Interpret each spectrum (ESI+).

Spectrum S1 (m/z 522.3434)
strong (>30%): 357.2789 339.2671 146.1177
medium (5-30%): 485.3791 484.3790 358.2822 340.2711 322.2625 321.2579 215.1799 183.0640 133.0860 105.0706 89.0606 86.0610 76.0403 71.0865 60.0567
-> C29H48NO7+; most likely C29H47NO7 as [M+H]+. No structure assigned. Class: Steroids and steroid derivatives. Confidence 0.84. Retention 14.9 min.
Annotated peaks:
  m/z 71.0865 C5H11+
  m/z 76.0403 C2H6NO2+
  m/z 86.0610 C4H8NO+
  m/z 105.0706 C8H9+
  m/z 146.1177 C7H16NO2+
  m/z 215.1799 C16H23+
  m/z 357.2789 C24H37O2+ (C5H11NO5 lost)

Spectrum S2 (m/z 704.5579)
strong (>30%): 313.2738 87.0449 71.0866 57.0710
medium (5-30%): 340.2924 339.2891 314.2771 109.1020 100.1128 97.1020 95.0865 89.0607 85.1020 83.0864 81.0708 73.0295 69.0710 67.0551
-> Likely the lipid PE O-34:1 (C39H78NO7P, [M+H]+). Confidence 0.89. Retention 15.3 min.
Annotated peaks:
  m/z 57.0710 C4H9+
  m/z 67.0551 C5H7+
  m/z 69.0710 C5H9+
  m/z 71.0866 C5H11+
  m/z 73.0295 C3H5O2+
  m/z 81.0708 C6H9+
  m/z 83.0864 C6H11+
  m/z 85.1020 C6H13+
  m/z 87.0449 C4H7O2+
  m/z 95.0865 C7H11+
  m/z 97.1020 C7H13+
  m/z 100.1128 C6H14N+
  m/z 109.1020 C8H13+
  m/z 313.2738 C19H37O3+
  m/z 339.2891 C21H39O3+

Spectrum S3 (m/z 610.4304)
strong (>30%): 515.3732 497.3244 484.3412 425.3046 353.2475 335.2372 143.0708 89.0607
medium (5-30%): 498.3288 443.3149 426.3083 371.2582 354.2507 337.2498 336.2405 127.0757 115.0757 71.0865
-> By mass alone: 89.0607 C4H9O2+, 71.0865 C5H11+. No confident formula. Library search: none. Retention 15.4 min.

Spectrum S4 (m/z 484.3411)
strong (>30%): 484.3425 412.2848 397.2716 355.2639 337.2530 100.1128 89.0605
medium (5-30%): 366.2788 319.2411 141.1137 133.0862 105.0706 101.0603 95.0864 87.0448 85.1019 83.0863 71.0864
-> Best ion formula, uncertain: C30H46NO4+. Another ion of the same compound would help confirm this. Confidence 0.74. Retention 15.2 min.
Annotated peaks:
  m/z 71.0864 C5H11+
  m/z 83.0863 C6H11+
  m/z 85.1019 C6H13+
  m/z 87.0448 C4H7O2+
  m/z 95.0864 C7H11+
  m/z 100.1128 C6H14N+
  m/z 101.0603 C5H9O2+
  m/z 105.0706 C8H9+
  m/z 337.2530 C24H33O+ (C6H13NO3 lost)
  m/z 355.2639 C24H35O2+ (C6H11NO2 lost)
  m/z 366.2788 C25H36NO+ (C5H10O3 lost)
  m/z 412.2848 C26H38NO3+ (C4H8O lost)
  m/z 484.3425 C30H46NO4+ (precursor)

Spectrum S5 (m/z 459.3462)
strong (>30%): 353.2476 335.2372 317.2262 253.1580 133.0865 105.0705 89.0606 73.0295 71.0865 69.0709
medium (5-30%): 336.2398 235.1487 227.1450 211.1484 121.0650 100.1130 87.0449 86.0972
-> By mass alone: 105.0705 C8H9+, 100.1130 C6H14N+, 89.0606 C4H9O2+, 87.0449 C4H7O2+, 86.0972 C5H12N+, 73.0295 C3H5O2+, 71.0865 C5H11+, 69.0709 C5H9+. No confident formula. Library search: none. Retention 15.0 min.

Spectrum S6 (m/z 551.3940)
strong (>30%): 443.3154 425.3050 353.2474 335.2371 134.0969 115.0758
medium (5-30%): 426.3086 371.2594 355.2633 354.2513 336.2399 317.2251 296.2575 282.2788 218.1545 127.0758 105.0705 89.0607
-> Best ion formula, uncertain: C32H55O7+. Another ion of the same compound would help confirm this. Much of the strong signal is not assigned to this ion. Retention 15.1 min.

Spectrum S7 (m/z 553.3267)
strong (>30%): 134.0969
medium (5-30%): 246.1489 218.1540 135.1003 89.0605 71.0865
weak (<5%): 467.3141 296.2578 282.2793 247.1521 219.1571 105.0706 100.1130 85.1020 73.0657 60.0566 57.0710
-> By mass alone: 134.0969 C9H12N+, 89.0605 C4H9O2+, 71.0865 C5H11+. No confident formula. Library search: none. Retention 15.0 min.

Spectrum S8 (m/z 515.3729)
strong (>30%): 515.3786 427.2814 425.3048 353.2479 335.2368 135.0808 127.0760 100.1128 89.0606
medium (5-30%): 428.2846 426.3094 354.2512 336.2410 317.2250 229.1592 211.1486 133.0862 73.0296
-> Best ion formula, uncertain: C32H51O5+. Possibly formed in the source. Confidence 0.68. Retention 15.1 min.
Annotated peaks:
  m/z 73.0296 C3H5O2+
  m/z 127.0760 C7H11O2+
  m/z 135.0808 C9H11O+
  m/z 211.1486 C16H19+
  m/z 229.1592 C16H21O+
  m/z 353.2479 C24H33O2+ (C8H18O3 lost)
  m/z 425.3048 C28H41O3+ (C4H10O2 lost)
  m/z 515.3786 C32H51O5+ (precursor)

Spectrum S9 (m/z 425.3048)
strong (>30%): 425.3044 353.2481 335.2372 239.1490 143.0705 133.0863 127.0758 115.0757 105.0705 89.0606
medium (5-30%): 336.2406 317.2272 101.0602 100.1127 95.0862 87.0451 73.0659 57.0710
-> Best ion formula, uncertain: C28H41O3+. Possibly formed in the source. Confidence 0.68. Retention 15.1 min.
Annotated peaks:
  m/z 57.0710 C4H9+
  m/z 73.0659 C4H9O+
  m/z 87.0451 C4H7O2+
  m/z 95.0862 C7H11+
  m/z 101.0602 C5H9O2+
  m/z 105.0705 C8H9+
  m/z 115.0757 C6H11O2+
  m/z 127.0758 C7H11O2+
  m/z 335.2372 C24H31O+ (C4H10O2 lost)
  m/z 353.2481 C24H33O2+ (C4H8O lost)
  m/z 425.3044 C28H41O3+ (precursor)

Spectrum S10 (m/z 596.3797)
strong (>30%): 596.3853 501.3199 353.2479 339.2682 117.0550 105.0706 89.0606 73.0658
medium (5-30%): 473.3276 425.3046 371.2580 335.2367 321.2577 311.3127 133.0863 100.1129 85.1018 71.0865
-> Best ion formula, uncertain: C32H54NO9+. Confidence 0.53. Retention 15.3 min.
Annotated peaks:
  m/z 71.0865 C5H11+
  m/z 73.0658 C4H9O+
  m/z 85.1018 C6H13+
  m/z 100.1129 C6H14N+
  m/z 105.0706 C8H9+
  m/z 117.0550 C5H9O3+
  m/z 321.2577 C24H33+
  m/z 339.2682 C24H35O+
  m/z 371.2580 C24H35O3+
  m/z 473.3276 C29H45O5+ (C3H9NO4 lost)
  m/z 501.3199 C30H45O6+ (C2H9NO3 lost)
  m/z 596.3853 C32H54NO9+ (precursor)

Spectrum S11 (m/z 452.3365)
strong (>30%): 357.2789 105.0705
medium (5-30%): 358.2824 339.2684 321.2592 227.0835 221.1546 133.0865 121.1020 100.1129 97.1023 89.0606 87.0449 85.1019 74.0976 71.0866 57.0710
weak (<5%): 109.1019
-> C26H46NO5+; most likely C26H42O5 as [M+NH4]+. No structure assigned. Confidence 0.78. Retention 15.1 min.
Annotated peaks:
  m/z 57.0710 C4H9+
  m/z 71.0866 C5H11+
  m/z 85.1019 C6H13+
  m/z 87.0449 C4H7O2+
  m/z 97.1023 C7H13+
  m/z 105.0705 C8H9+
  m/z 109.1019 C8H13+
  m/z 121.1020 C9H13+
  m/z 221.1546 C14H21O2+
  m/z 321.2592 C24H33+ (C2H13NO5 lost)
  m/z 339.2684 C24H35O+ (C2H11NO4 lost)
  m/z 357.2789 C24H37O2+ (C2H9NO3 lost)
Chance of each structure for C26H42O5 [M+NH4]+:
  CC(=O)OC1CC2CC(O)CCC2(C)C2CCC3(C)C(C(C)CCC(=O)O)CCC3C12, p=18%
  CC(=O)OC1CCC2(C)C(C1)CC(O)C1C2CCC2(C)C(C(C)CCC(=O)O)CCC12, p=17%
  CC(=O)OC1CCC2(C)C(CCC3C2CC(O)C2(C)C(C(C)CCC(=O)O)CCC32)C1, p=12%
  CC(=O)OC1CCC2(C)C3CCC4(C)C(C(C)CCC(=O)O)CCC4C3CCC2(O)C1, p=10%
  CC(=O)OC1CC2C(CCC3CC(O)CCC32C)C2CCC(C(C)CCC(=O)O)C12C, p=3%
  something else, p=40%

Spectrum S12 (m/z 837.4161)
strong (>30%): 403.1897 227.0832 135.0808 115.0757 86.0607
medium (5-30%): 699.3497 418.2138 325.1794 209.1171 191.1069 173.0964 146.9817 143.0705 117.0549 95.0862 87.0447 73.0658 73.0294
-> By mass alone: 117.0549 C5H9O3+, 95.0862 C7H11+, 87.0447 C4H7O2+, 86.0607 C4H8NO+, 73.0658 C4H9O+, 73.0294 C3H5O2+. No confident formula. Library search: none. Retention 15.0 min.

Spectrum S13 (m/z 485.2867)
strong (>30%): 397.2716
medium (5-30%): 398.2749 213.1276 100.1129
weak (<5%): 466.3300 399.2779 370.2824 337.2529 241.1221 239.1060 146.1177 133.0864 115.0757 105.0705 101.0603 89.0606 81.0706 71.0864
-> By mass alone: 100.1129 C6H14N+. Ranked ion formulas (unconfirmed): C24H41N2O8+ (93% of fragment height). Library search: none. Retention 14.9 min.

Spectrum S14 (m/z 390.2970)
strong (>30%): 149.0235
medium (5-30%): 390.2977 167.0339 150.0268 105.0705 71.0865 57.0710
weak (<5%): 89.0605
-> The ion is C22H41NNaO3+. Another ion of the same compound would help confirm this. Retention 15.2 min.

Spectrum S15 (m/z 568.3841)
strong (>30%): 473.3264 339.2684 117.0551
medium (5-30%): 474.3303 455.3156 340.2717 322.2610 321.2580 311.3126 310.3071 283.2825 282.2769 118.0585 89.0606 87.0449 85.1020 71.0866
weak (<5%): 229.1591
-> Best ion formula, uncertain: C29H55NNaO8+. Another ion of the same compound would help confirm this. Confidence 0.87. Retention 15.4 min.
Annotated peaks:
  m/z 71.0866 C5H11+
  m/z 85.1020 C6H13+
  m/z 87.0449 C4H7O2+
  m/z 117.0551 C5H9O3+
  m/z 229.1591 C16H21O+

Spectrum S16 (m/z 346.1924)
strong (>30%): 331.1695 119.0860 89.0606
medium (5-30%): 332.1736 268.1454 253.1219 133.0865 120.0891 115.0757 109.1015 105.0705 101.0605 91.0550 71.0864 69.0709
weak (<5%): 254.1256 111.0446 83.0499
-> Best ion formula, uncertain: C22H24N3O+. Confidence 0.70. Retention 15.2 min.
Annotated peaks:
  m/z 69.0709 C5H9+
  m/z 71.0864 C5H11+
  m/z 91.0550 C7H7+
  m/z 105.0705 C8H9+
  m/z 109.1015 C8H13+
  m/z 119.0860 C9H11+
  m/z 253.1219 C15H15N3O+•
  m/z 268.1454 C16H18N3O+ (C6H6 lost)
  m/z 331.1695 C21H21N3O+•

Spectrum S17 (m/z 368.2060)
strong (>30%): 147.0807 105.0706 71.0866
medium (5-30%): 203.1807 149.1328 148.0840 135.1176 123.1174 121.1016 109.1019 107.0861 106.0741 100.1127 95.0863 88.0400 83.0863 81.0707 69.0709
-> C19H30NO6+; most likely C19H26O6 as [M+NH4]+. No structure assigned. Confidence 0.72. Retention 14.9 min.
Annotated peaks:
  m/z 69.0709 C5H9+
  m/z 71.0866 C5H11+
  m/z 81.0707 C6H9+
  m/z 83.0863 C6H11+
  m/z 95.0863 C7H11+
  m/z 105.0706 C8H9+
  m/z 107.0861 C8H11+
  m/z 109.1019 C8H13+
  m/z 121.1016 C9H13+
  m/z 123.1174 C9H15+
  m/z 135.1176 C10H15+
  m/z 147.0807 C10H11O+
  m/z 149.1328 C11H17+
  m/z 203.1807 C15H23+ (C4H7NO6 lost)

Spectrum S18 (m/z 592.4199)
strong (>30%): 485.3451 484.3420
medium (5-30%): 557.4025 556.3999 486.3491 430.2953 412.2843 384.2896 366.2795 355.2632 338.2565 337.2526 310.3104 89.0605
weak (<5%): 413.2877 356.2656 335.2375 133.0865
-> Best ion formula, uncertain: C34H58NO7+. Confidence 0.55. Retention 15.2 min.
Annotated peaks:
  m/z 310.3104 C20H40NO+
  m/z 355.2632 C24H35O2+
  m/z 384.2896 C25H38NO2+
  m/z 412.2843 C23H40O6+•
  m/z 430.2953 C26H40NO4+ (C8H18O3 lost)
  m/z 484.3420 C27H48O7+•
  m/z 556.3999 C34H54NO5+ (2 H2O lost)

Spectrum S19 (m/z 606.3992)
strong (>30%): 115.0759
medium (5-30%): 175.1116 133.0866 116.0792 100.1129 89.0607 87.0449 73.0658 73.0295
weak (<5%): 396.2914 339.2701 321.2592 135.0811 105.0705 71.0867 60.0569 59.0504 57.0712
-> Best ion formula, uncertain: C34H56NO8+. Confidence 0.72. Retention 15.4 min.
Annotated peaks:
  m/z 59.0504 C3H7O+
  m/z 71.0867 C5H11+
  m/z 73.0295 C3H5O2+
  m/z 73.0658 C4H9O+
  m/z 87.0449 C4H7O2+
  m/z 100.1129 C6H14N+
  m/z 115.0759 C6H11O2+
  m/z 135.0811 C9H11O+
  m/z 175.1116 C12H15O+
  m/z 396.2914 C26H38NO2+

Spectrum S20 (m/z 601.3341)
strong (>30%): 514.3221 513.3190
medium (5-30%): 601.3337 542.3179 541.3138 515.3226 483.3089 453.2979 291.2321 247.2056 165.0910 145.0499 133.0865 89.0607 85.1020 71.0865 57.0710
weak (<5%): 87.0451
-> Losses from the precursor: C2H4O2 to 541.3138. By mass alone: 89.0607 C4H9O2+, 85.1020 C6H13+, 71.0865 C5H11+, 57.0710 C4H9+. No confident formula. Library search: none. Retention 15.4 min.

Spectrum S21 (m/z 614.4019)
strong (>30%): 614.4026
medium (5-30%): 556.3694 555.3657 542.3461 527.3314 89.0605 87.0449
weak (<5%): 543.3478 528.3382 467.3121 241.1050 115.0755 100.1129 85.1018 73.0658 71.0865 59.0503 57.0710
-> Best ion formula, uncertain: C34H57NNaO7+. Another ion of the same compound would help confirm this. Confidence 0.60. Retention 15.4 min.
Annotated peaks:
  m/z 57.0710 C4H9+
  m/z 59.0503 C3H7O+
  m/z 71.0865 C5H11+
  m/z 73.0658 C4H9O+
  m/z 85.1018 C6H13+
  m/z 87.0449 C4H7O2+
  m/z 100.1129 C6H14N+
  m/z 115.0755 C6H11O2+
  m/z 241.1050 C10H18NaO5+
  m/z 467.3121 C28H44NaO4+ (C6H13NO3 lost)
  m/z 555.3657 C32H52NaO6+ (C2H5NO lost)
  m/z 614.4026 C34H57NNaO7+ (precursor)

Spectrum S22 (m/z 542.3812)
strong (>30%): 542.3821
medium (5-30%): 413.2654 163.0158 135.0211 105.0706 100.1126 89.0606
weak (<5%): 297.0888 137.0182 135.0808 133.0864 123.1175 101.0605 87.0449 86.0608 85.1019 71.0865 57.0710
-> C31H53NNaO5+; most likely C31H53NO5 as [M+Na]+. No structure assigned. Class: Steroids and steroid derivatives. Another ion of the same compound would help confirm this. Confidence 0.90. Retention 14.9 min.
Annotated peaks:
  m/z 57.0710 C4H9+
  m/z 71.0865 C5H11+
  m/z 85.1019 C6H13+
  m/z 86.0608 C4H8NO+
  m/z 87.0449 C4H7O2+
  m/z 100.1126 C6H14N+
  m/z 101.0605 C5H9O2+
  m/z 105.0706 C8H9+
  m/z 123.1175 C9H15+
  m/z 135.0808 C9H11O+
  m/z 413.2654 C24H38NaO4+ (C7H15NO lost)
  m/z 542.3821 C31H53NNaO5+ (precursor)

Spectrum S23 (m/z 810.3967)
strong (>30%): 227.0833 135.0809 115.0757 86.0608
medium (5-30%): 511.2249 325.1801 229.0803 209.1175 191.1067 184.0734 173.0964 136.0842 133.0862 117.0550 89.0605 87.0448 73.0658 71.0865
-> By mass alone: 117.0550 C5H9O3+, 89.0605 C4H9O2+, 87.0448 C4H7O2+, 86.0608 C4H8NO+, 73.0658 C4H9O+, 71.0865 C5H11+. No confident formula. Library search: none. Retention 15.1 min.

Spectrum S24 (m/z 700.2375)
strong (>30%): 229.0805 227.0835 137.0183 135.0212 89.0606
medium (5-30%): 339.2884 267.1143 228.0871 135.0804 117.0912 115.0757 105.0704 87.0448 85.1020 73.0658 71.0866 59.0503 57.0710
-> By mass alone: 105.0704 C8H9+, 89.0606 C4H9O2+, 87.0448 C4H7O2+, 85.1020 C6H13+, 73.0658 C4H9O+, 71.0866 C5H11+, 59.0503 C3H7O+, 57.0710 C4H9+. No confident formula. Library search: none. Retention 15.3 min.

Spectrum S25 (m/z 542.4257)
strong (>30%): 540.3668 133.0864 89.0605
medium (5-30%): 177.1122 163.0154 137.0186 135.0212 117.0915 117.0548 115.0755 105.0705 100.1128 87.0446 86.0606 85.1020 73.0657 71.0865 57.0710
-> Tentatively CCCCCCCCCCCOCCOCCOCCOCCOCCOCCOCCOCCO or a related isomer (C27H56O9, [M+NH4]+). Class: Organooxygen compounds. Confidence 0.56. Retention 15.0 min.
Annotated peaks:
  m/z 57.0710 C4H9+
  m/z 71.0865 C5H11+
  m/z 73.0657 C4H9O+
  m/z 85.1020 C6H13+
  m/z 87.0446 C4H7O2+
  m/z 89.0605 C4H9O2+
  m/z 105.0705 C8H9+
  m/z 115.0755 C6H11O2+
  m/z 117.0548 C5H9O3+
  m/z 117.0915 C6H13O2+
  m/z 133.0864 C6H13O3+
  m/z 177.1122 C8H17O4+
Chance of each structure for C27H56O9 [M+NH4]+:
  CCCCCCCCCCCOCCOCCOCCOCCOCCOCCOCCOCCO, p=56%
  something else, p=44%

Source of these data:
Organism: Fusarium fujikuroi
MS platform: Q Exactive
Material: culture extract
Medium: high-nitrogen ICI medium (60 mM NH4NO3)
Treatment: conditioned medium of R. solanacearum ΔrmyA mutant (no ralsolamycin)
Data set: Fusarium
